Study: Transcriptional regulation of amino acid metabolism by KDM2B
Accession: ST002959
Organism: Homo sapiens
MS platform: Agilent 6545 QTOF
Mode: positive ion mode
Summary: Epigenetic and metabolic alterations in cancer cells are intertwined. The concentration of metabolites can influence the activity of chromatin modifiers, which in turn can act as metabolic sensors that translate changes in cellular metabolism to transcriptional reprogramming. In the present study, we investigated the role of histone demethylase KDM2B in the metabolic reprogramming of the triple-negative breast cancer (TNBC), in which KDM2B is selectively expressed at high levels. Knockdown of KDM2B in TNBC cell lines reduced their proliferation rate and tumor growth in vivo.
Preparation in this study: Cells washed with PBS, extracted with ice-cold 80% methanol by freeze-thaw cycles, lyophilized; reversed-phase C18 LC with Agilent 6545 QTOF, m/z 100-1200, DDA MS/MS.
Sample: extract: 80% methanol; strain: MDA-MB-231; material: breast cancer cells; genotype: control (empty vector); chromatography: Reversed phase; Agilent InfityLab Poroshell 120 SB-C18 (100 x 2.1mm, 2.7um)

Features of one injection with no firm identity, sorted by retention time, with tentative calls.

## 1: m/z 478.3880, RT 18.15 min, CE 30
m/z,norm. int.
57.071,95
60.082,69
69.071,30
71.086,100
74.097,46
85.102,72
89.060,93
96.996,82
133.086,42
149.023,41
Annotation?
Low-mass fragments fit 133.086 C6H13O3+, 89.060 C4H9O2+, 85.102 C6H13+, 74.097 C4H12N+, 71.086 C5H11+, 69.071 C5H9+. Often a marker: 133.086 (polyethylene glycol unit), 89.060 (polyethylene glycol unit); isomers are possible.

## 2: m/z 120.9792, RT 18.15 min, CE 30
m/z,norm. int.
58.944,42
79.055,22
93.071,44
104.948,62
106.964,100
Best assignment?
Reads as inorganic or metal-containing ion.

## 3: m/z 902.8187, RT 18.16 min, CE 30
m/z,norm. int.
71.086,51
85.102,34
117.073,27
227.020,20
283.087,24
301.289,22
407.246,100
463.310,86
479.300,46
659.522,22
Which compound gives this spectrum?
Low-mass fragments fit 85.102 C6H13+, 71.086 C5H11+.

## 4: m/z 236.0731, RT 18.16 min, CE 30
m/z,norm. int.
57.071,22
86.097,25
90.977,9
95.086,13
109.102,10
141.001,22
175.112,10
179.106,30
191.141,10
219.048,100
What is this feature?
[M+NH4]+ of C12H10O2S; a weak lead is Diphenylsulfone, O=S(=O)(c1ccccc1)c1ccccc1 or something close to it.
Chance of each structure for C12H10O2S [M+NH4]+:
- Diphenylsulfone, O=S(=O)(c1ccccc1)c1ccccc1, p=31%
- not listed, p=69%

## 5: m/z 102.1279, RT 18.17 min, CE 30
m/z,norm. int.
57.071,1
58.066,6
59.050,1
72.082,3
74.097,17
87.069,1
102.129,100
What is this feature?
[M+H]+ of C6H15N, probably Triethylamine, CCN(CC)CC. Class: Organonitrogen compounds.
Chance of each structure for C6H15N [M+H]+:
- Triethylamine, CCN(CC)CC, p=77%
- not listed, p=23%

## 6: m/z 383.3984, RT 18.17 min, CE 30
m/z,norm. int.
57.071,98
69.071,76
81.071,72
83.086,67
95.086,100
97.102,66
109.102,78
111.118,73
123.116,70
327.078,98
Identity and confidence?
A weak lead: FA 24:1 amide, C24H47NO, [M+NH4]+. Another ion of the same compound would help confirm this.

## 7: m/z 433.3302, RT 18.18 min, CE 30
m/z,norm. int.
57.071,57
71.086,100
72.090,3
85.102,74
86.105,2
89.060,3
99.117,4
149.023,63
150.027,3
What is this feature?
Likely formula C27H44O4 ([M+H]+, ion C27H45O4+). Class: Benzene and substituted derivatives.
Chance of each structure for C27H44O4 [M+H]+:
- CC(C)CCCCCCCOC(=O)c1ccccc1C(=O)OCCCCCCC(C)C, p=14%
- 2-O-decyl 1-O-nonyl benzene-1,2-dicarboxylate, CCCCCCCCCCOC(=O)c1ccccc1C(=O)OCCCCCCCCC, p=9%
- not listed, p=77%

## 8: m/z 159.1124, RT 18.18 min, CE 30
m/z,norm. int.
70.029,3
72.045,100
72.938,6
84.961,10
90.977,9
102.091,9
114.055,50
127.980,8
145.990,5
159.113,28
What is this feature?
[M+H]+ of C7H14N2O2; best candidate, uncertain: N,N-dimethylmorpholine-4-carboxamide, CN(C)C(=O)N1CCOCC1.
Chance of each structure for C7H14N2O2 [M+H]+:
- N,N-dimethylmorpholine-4-carboxamide, CN(C)C(=O)N1CCOCC1, p=55%
- not listed, p=45%
